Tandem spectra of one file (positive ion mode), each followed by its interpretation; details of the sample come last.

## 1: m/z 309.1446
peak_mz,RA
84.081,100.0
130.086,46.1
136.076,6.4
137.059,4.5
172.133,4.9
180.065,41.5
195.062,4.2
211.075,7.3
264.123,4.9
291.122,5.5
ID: Tentative composition C15H21N2O5+. A better scan would help confirm this. (p = 0.75). Retention 175 s.
Peak formulas, by exact mass: m/z 84.081 C5H10N+; m/z 130.086 C6H12NO2+; m/z 136.076 C8H10NO+; m/z 137.059 C8H9O2+; m/z 172.133 C9H18NO2+; m/z 180.065 C9H10NO3+; m/z 211.075 C14H11O2+ (CH10N2O3 lost); m/z 264.123 C14H18NO4+ (CH3NO lost)

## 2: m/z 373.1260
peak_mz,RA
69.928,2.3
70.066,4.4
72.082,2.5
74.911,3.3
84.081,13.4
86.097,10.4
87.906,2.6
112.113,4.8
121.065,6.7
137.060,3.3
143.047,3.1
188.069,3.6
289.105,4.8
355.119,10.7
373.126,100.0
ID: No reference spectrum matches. No confident formula. Low-mass fragments fit 121.065 C8H9O+, 112.113 C7H14N+, 86.097 C5H12N+, 84.081 C5H10N+, 70.066 C4H8N+. Retention 177 s.

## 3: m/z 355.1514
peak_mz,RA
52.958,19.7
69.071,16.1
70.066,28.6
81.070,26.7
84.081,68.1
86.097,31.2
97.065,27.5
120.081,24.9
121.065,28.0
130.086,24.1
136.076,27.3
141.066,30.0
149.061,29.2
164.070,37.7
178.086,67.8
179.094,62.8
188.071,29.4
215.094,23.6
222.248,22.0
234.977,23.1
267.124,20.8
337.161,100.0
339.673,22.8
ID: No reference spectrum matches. No confident formula. Low-mass fragments fit 141.066 C6H9N2O2+, 136.076 C8H10NO+, 130.086 C6H12NO2+, 121.065 C8H9O+, 120.081 C8H10N+, 97.065 C6H9O+, 86.097 C5H12N+, 84.081 C5H10N+, 81.070 C6H9+, 70.066 C4H8N+. Retention 179 s.

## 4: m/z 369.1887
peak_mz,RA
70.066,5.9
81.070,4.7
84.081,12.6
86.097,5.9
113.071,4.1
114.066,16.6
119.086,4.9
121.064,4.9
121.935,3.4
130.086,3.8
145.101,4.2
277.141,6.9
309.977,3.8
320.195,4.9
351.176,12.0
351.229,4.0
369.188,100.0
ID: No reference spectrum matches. No confident formula. Low-mass fragments fit 130.086 C6H12NO2+, 119.086 C9H11+, 114.066 C4H8N3O+, 113.071 C5H9N2O+, 86.097 C5H12N+, 84.081 C5H10N+, 81.070 C6H9+. Retention 181 s.

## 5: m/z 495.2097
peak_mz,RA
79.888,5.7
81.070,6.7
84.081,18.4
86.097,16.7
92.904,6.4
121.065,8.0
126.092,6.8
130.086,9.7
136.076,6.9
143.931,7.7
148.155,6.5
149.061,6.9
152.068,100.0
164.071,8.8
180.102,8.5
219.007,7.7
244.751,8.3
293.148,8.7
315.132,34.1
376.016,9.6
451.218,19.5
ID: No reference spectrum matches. No confident formula. Low-mass fragments fit 136.076 C8H10NO+, 130.086 C6H12NO2+, 126.092 C7H12NO+, 121.065 C8H9O+, 86.097 C5H12N+, 84.081 C5H10N+, 81.070 C6H9+. Retention 190 s.

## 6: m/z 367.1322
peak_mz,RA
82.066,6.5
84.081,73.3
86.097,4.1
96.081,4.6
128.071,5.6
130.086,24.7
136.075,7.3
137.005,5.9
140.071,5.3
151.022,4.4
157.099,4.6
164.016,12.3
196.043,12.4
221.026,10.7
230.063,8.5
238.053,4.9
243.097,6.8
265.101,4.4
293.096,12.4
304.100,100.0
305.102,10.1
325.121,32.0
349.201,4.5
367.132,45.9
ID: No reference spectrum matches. Tentative formulas, best first: C17H23N2O5S+ 0.85. Top candidate: [M+H]+ of C17H22N2O5S. Assuming C17H23N2O5S+: assigned ions: 325.121 C15H21N2O4S+, 304.100 C16H18NO3S+, 293.096 C14H17N2O3S+, 265.101 C13H17N2O2S+, 243.097 C10H15N2O5+, 238.053 C11H12NO3S+, 230.063 C13H12NOS+, 221.026 C11H9O3S+, 196.043 C9H10NO2S+, 164.016 C8H6NOS+, 151.022 C8H7OS+, 140.071 C7H10NO2+, 137.005 C7H5OS+, 136.075 C8H10NO+, 130.086 C6H12NO2+, 128.071 C6H10NO2+, 96.081 C6H10N+, 86.097 C5H12N+, 84.081 C5H10N+, 82.066 C5H8N+. Retention 193 s.

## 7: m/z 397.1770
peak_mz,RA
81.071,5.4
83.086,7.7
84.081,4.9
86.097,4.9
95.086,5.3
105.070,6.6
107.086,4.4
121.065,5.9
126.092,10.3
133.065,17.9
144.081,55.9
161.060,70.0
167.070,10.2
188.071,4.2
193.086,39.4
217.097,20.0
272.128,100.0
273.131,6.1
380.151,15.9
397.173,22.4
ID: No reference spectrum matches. Tentative formulas, best first: C22H25N2O5+ 0.24. Precursor loses NH3 to 380.151. Low-mass fragments fit 144.081 C10H10N+, 126.092 C7H12NO+, 121.065 C8H9O+, 105.070 C8H9+, 95.086 C7H11+, 83.086 C6H11+. Retention 199 s.

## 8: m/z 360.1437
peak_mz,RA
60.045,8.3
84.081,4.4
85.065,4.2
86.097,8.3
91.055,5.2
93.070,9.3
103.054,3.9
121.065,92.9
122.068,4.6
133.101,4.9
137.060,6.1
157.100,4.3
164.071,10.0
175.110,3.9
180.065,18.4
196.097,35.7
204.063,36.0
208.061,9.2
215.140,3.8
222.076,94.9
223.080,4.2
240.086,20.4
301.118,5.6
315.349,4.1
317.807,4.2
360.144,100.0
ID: Tentative composition C19H22NO6+. (p = 0.59). Retention 202 s.
Peak formulas, by exact mass: m/z 60.045 C2H6NO+; m/z 84.081 C5H10N+; m/z 85.065 C5H9O+; m/z 86.097 C5H12N+; m/z 91.055 C7H7+; m/z 93.070 C7H9+; m/z 103.054 C8H7+; m/z 121.065 C8H9O+; m/z 133.101 C10H13+; m/z 137.060 C8H9O2+; m/z 164.071 C9H10NO2+; m/z 180.065 C9H10NO3+; m/z 196.097 C10H14NO3+; m/z 208.061 C10H10NO4+; m/z 222.076 C11H12NO4+; m/z 240.086 C11H14NO5+; m/z 360.144 precursor

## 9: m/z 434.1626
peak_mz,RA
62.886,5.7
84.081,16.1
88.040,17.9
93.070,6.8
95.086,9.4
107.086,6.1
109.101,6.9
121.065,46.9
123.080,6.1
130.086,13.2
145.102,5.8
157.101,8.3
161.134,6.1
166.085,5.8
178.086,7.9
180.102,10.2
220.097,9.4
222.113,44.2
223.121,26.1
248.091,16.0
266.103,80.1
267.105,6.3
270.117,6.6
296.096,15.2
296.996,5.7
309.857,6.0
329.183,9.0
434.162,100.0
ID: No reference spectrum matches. Tentative formulas, best first: C22H28NO6S+ 0.80. Assuming C22H28NO6S+: fragment formulas: 296.096 C14H18NO4S+, 270.117 C13H20NO3S+, 266.103 C13H16NO5+, 248.091 C13H14NO4+, 222.113 C12H16NO3+, 220.097 C12H14NO3+, 180.102 C10H14NO2+, 178.086 C10H12NO2+, 157.101 C12H13+, 145.102 C11H13+, 130.086 C6H12NO2+, 123.080 C8H11O+, 121.065 C8H9O+, 109.101 C8H13+, 107.086 C8H11+, 95.086 C7H11+, 93.070 C7H9+, 88.040 C3H6NO2+, 84.081 C5H10N+. Retention 202 s.

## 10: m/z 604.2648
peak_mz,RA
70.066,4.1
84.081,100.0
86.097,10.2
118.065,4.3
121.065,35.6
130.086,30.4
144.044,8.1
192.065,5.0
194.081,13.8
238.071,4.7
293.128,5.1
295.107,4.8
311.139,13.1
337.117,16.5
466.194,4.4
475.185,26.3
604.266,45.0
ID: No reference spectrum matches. Tentative formulas, best first: C33H38N3O8+ 0.21. Low-mass fragments fit 130.086 C6H12NO2+, 121.065 C8H9O+, 86.097 C5H12N+, 84.081 C5H10N+. Retention 202 s.

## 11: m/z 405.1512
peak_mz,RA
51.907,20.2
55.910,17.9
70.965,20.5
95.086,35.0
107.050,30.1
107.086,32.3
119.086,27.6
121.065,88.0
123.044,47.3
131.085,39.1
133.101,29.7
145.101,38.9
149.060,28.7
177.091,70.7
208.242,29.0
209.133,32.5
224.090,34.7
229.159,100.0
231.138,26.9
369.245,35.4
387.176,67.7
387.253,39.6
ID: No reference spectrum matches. Tentative formulas, best first: C19H26NaO8+ 0.13. Low-mass fragments fit 145.101 C11H13+, 133.101 C10H13+, 131.085 C10H11+, 123.044 C7H7O2+, 121.065 C8H9O+, 119.086 C9H11+, 107.086 C8H11+, 95.086 C7H11+. Retention 206 s.

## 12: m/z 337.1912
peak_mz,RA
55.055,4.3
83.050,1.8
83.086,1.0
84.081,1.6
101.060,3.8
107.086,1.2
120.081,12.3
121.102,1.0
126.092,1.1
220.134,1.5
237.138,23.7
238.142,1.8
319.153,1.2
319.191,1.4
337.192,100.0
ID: Tentative composition C21H25N2O2+. (p = 0.53). Retention 207 s.
Peak formulas, by exact mass: m/z 55.055 C4H7+; m/z 83.050 C5H7O+; m/z 83.086 C6H11+; m/z 84.081 C5H10N+; m/z 101.060 C5H9O2+; m/z 107.086 C8H11+; m/z 120.081 C8H10N+; m/z 121.102 C9H13+; m/z 126.092 C7H12NO+; m/z 220.134 C13H18NO2+; m/z 237.138 C16H17N2+; m/z 337.192 precursor

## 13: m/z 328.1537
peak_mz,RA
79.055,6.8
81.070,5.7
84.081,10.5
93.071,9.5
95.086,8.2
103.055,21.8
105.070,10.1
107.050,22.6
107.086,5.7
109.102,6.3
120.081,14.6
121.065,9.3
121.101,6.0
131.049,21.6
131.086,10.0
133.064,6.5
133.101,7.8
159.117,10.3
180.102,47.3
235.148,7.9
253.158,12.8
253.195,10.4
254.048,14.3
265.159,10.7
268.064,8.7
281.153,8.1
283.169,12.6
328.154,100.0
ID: Likely formula C19H21NO4 ([M+H]+, ion C19H22NO4+). (p = 0.71). Retention 211 s.
Peak formulas, by exact mass: m/z 79.055 C6H7+; m/z 81.070 C6H9+; m/z 84.081 C5H10N+; m/z 93.071 C7H9+; m/z 95.086 C7H11+; m/z 103.055 C8H7+; m/z 105.070 C8H9+; m/z 107.050 C7H7O+; m/z 107.086 C8H11+; m/z 109.102 C8H13+; m/z 120.081 C8H10N+; m/z 121.065 C8H9O+; m/z 121.101 C9H13+; m/z 131.049 C9H7O+; m/z 131.086 C10H11+; m/z 133.064 C9H9O+; m/z 133.101 C10H13+; m/z 159.117 C12H15+; m/z 180.102 C10H14NO2+; m/z 235.148 C18H19+ (CH3NO4 lost); m/z 253.158 C18H21O+ (CHNO3 lost); m/z 328.154 precursor

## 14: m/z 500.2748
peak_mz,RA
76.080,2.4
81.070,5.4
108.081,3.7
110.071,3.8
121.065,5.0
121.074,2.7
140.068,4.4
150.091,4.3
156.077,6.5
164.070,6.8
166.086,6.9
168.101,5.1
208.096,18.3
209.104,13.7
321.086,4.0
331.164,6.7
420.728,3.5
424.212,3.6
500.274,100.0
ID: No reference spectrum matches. No confident formula. Low-mass fragments fit 156.077 C6H10N3O2+, 150.091 C9H12NO+, 121.065 C8H9O+, 110.071 C5H8N3+, 108.081 C7H10N+, 81.070 C6H9+. Retention 215 s.

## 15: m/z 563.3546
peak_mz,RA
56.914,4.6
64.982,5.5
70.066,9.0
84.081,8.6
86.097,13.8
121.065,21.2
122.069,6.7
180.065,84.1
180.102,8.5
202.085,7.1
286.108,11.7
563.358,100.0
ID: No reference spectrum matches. No confident formula. Low-mass fragments fit 121.065 C8H9O+, 86.097 C5H12N+, 84.081 C5H10N+, 70.066 C4H8N+. Retention 216 s.

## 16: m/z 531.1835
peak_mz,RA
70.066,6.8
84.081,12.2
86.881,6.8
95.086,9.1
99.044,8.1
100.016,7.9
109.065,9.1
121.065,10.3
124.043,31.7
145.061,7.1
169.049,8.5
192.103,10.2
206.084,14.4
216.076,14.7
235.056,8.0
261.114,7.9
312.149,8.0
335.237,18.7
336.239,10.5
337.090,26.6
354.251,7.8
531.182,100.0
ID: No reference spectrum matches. No confident formula. Low-mass fragments fit 145.061 C5H9N2O3+, 121.065 C8H9O+, 109.065 C7H9O+, 99.044 C5H7O2+, 95.086 C7H11+, 84.081 C5H10N+. Retention 224 s.

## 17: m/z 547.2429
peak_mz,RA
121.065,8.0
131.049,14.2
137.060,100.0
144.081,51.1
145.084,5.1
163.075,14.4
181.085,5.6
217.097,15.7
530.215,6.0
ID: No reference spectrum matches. Tentative formulas, best first: C23H39N4O9S+ 0.39. Low-mass fragments fit 144.081 C10H10N+, 121.065 C8H9O+. Retention 230 s.

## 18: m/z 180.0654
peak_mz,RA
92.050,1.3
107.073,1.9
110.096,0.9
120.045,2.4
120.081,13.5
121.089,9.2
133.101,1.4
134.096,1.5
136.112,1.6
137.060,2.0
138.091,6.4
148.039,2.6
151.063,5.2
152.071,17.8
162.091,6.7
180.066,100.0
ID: Likely formula C9H9NO3 ([M+H]+, ion C9H10NO3+). (p = 0.76). Retention 239 s.
Peak formulas, by exact mass: m/z 92.050 C6H6N+ (C3H4O3 lost); m/z 107.073 C7H9N+•; m/z 120.045 C7H6NO+ (C2H4O2 lost); m/z 137.060 C8H9O2+ (HNCO lost); m/z 148.039 C8H6NO2+ (CH4O lost); m/z 151.063 C8H9NO2+•; m/z 152.071 C8H10NO2+ (CO lost); m/z 180.066 precursor

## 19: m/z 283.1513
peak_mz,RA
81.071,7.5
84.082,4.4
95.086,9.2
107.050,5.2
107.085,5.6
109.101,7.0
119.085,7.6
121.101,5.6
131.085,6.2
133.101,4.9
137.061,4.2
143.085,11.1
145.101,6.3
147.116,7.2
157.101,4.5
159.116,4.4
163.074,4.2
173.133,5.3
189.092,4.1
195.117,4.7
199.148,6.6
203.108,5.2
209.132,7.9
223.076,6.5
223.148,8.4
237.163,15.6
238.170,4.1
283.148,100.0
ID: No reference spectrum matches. No confident formula. Low-mass fragments fit 173.133 C13H17+, 145.101 C11H13+, 143.085 C11H11+, 133.101 C10H13+, 131.085 C10H11+, 121.101 C9H13+, 119.085 C9H11+, 109.101 C8H13+, 107.085 C8H11+, 95.086 C7H11+, 81.071 C6H9+. Retention 245 s.

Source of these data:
Organism or sample type: Rattus norvegicus
Acquired on: Q Exactive
Time: time point 2
Treatment: prebiotic diet (GOS and polydextrose)
Material: feces
Latitude and longitude as deposited: 42.06 N, 87.67 W
Method: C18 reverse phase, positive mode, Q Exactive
Extract: methanol-water methanol-water (1:1)
Strain: Sprague Dawley
Study: ONR Primary - Stool and Plasma
